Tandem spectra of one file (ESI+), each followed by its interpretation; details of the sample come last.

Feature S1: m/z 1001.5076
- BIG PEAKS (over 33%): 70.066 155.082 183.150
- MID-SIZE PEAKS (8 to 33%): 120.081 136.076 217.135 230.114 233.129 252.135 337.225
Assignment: Tentatively CCC(C)C(NC(=O)C1CCCN1C(=O)CNC(=O)C1CCCN1C(=O)C(Cc1ccccc1)NC(=O)C1CCCN1C(=O)C(N)Cc1ccc(O)cc1)C(=O)N1CCCC1C(=O)NC(CC(N)=O)C(=O)O or a related isomer (C50H68N10O12, [M+H]+). Confidence 0.51. Elutes at 386 s.
Candidates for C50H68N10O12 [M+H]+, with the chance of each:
  CCC(C)C(NC(=O)C1CCCN1C(=O)CNC(=O)C1CCCN1C(=O)C(Cc1ccccc1)NC(=O)C1CCCN1C(=O)C(N)Cc1ccc(O)cc1)C(=O)N1CCCC1C(=O)NC(CC(N)=O)C(=O)O, p=41%
  other, p=59%
Assigned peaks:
  70.066 C4H8N+
  120.081 C8H10N+
  136.076 C8H10NO+
  155.082 C7H11N2O2+
  183.150 C10H19N2O+
  217.135 C13H17N2O+
  233.129 C13H17N2O2+
  252.135 C12H18N3O3+

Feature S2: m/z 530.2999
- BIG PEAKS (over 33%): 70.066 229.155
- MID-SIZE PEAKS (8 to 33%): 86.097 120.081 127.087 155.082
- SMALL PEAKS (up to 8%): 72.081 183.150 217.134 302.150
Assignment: Tentatively CCC(C)C(NC(=O)C1CCCN1C(=O)CNC(=O)C1CCCN1C(=O)C(N)Cc1ccccc1)C(=O)O or a related isomer (C27H39N5O6, [M+H]+). Likely class: Polypeptides. Confidence 0.53. Elutes at 385 s.
Candidates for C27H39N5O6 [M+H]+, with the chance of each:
  CCC(C)C(NC(=O)C1CCCN1C(=O)CNC(=O)C1CCCN1C(=O)C(N)Cc1ccccc1)C(=O)O, p=40%
  CC(C)CC(NC(=O)C1CCCN1C(=O)CNC(=O)C1CCCN1C(=O)C(N)Cc1ccccc1)C(=O)O (in silico), p=4%
  other, p=56%
Assigned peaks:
  70.066 C4H8N+
  72.081 C4H10N+
  86.097 C5H12N+
  120.081 C8H10N+
  127.087 C6H11N2O+
  155.082 C7H11N2O2+
  183.150 C10H19N2O+
  217.134 C13H17N2O+
  229.155 C11H21N2O3+
  302.150 C16H20N3O3+

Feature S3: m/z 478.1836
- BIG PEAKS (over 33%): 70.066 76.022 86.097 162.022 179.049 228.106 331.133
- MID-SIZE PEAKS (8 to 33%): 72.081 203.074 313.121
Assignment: Ion C19H32N3O9S+, likely [M+H]+ of C19H31N3O9S; structure open. Likely class: Carboxylic acids and derivatives. A better scan would help confirm this. Confidence 0.90. Elutes at 385 s.
Assigned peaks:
  70.066 C4H8N+
  72.081 C4H10N+
  76.022 C2H6NS+
  86.097 C5H12N+
  162.022 C5H8NO3S+
  203.074 C9H15O3S+
  228.106 C11H18NO2S+
  313.121 C14H21N2O4S+
  331.133 C14H23N2O5S+

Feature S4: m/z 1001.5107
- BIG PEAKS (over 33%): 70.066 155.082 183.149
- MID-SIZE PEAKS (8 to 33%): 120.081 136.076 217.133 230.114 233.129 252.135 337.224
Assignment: Tentatively CCC(C)C(NC(=O)C1CCCN1C(=O)CNC(=O)C1CCCN1C(=O)C(Cc1ccccc1)NC(=O)C1CCCN1C(=O)C(N)Cc1ccc(O)cc1)C(=O)N1CCCC1C(=O)NC(CC(N)=O)C(=O)O or a related isomer (C50H68N10O12, [M+H]+). Confidence 0.51. Elutes at 376 s.
Candidates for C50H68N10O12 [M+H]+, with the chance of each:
  CCC(C)C(NC(=O)C1CCCN1C(=O)CNC(=O)C1CCCN1C(=O)C(Cc1ccccc1)NC(=O)C1CCCN1C(=O)C(N)Cc1ccc(O)cc1)C(=O)N1CCCC1C(=O)NC(CC(N)=O)C(=O)O, p=41%
  other, p=59%
Assigned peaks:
  70.066 C4H8N+
  120.081 C8H10N+
  136.076 C8H10NO+
  155.082 C7H11N2O2+
  183.149 C10H19N2O+
  217.133 C13H17N2O+
  233.129 C13H17N2O2+
  252.135 C12H18N3O3+

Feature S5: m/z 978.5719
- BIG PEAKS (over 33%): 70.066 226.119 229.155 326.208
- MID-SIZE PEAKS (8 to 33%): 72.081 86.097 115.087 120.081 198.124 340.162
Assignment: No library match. No formula scored well. Small ions: 120.081 C8H10N+, 115.087 C5H11N2O+, 86.097 C5H12N+, 72.081 C4H10N+, 70.066 C4H8N+. Elutes at 379 s.

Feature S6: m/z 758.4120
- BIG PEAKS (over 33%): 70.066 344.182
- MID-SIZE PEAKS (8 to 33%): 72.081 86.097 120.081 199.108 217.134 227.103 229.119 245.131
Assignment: The ion is C37H56N7O10+. Likely class: Carboxylic acids and derivatives. A better scan would help confirm this. Confidence 0.95. Elutes at 383 s.
Assigned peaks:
  70.066 C4H8N+
  72.081 C4H10N+
  86.097 C5H12N+
  120.081 C8H10N+
  199.108 C9H15N2O3+
  217.134 C13H17N2O+
  227.103 C10H15N2O4+

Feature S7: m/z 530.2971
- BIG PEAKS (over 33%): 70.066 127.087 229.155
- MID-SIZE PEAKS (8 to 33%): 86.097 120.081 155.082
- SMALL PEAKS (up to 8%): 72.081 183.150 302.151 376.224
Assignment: Tentatively CCC(C)C(NC(=O)C1CCCN1C(=O)CNC(=O)C1CCCN1C(=O)C(N)Cc1ccccc1)C(=O)O or a related isomer (C27H39N5O6, [M+H]+). Likely class: Polypeptides. Confidence 0.53. Elutes at 385 s.
Candidates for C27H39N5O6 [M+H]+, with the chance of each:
  CCC(C)C(NC(=O)C1CCCN1C(=O)CNC(=O)C1CCCN1C(=O)C(N)Cc1ccccc1)C(=O)O, p=40%
  CC(C)CC(NC(=O)C1CCCN1C(=O)CNC(=O)C1CCCN1C(=O)C(N)Cc1ccccc1)C(=O)O (in silico), p=4%
  other, p=56%
Assigned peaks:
  70.066 C4H8N+
  72.081 C4H10N+
  86.097 C5H12N+
  120.081 C8H10N+
  127.087 C6H11N2O+
  155.082 C7H11N2O2+
  183.150 C10H19N2O+
  229.155 C11H21N2O3+
  302.151 C16H20N3O3+
  376.224 C20H30N3O4+

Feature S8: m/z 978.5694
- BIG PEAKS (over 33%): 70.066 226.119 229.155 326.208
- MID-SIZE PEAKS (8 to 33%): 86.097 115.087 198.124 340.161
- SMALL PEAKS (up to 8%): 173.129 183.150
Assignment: Ion formula probably C45H76N11O13+. Confidence 0.59. Elutes at 380 s.
Assigned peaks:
  70.066 C4H8N+
  86.097 C5H12N+
  115.087 C5H11N2O+
  173.129 C8H17N2O2+
  183.150 C10H19N2O+
  198.124 C9H16N3O2+
  226.119 C10H16N3O3+
  229.155 C11H21N2O3+

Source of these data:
Source given for the study: 818|Bacteroides thetaiotaomicron
Instrument: Q Exactive
Study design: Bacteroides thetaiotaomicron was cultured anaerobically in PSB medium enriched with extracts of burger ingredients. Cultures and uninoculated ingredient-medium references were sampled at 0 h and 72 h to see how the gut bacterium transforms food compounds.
Time: 0 h
Medium: PSB
Treatment: Fries extract
Extract: C18 SPE, methanol-water (1:1)
Method: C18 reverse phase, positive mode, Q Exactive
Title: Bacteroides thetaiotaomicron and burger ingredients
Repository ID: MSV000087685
